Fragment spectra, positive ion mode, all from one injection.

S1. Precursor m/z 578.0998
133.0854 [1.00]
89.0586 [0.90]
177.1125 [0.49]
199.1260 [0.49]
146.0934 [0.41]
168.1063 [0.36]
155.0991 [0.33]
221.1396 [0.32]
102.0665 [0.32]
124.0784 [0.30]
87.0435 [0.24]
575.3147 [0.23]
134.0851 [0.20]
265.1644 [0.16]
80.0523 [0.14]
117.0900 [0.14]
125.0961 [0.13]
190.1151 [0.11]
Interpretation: Fragments with one fitting formula: 125.0961 C8H13O+, 87.0435 C4H7O2+. Elutes at 239 s.

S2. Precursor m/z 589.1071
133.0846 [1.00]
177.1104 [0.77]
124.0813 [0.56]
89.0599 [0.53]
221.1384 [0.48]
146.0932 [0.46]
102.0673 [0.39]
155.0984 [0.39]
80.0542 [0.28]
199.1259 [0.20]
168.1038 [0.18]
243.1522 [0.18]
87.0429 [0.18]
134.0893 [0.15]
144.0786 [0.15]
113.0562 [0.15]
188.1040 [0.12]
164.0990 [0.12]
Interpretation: Fragments with one fitting formula: 89.0599 C4H9O2+. Possible markers: 89.0599 (polyethylene glycol unit). Elutes at 240 s.

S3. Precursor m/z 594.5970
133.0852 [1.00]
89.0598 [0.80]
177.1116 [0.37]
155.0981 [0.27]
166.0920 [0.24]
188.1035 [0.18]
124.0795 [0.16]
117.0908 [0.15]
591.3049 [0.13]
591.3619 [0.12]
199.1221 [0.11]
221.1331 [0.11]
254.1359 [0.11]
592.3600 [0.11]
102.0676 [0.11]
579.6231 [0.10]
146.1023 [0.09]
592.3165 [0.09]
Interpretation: Fragments with one fitting formula: 117.0908 C6H13O2+, 89.0598 C4H9O2+. Possible markers: 89.0598 (polyethylene glycol unit). Elutes at 240 s.
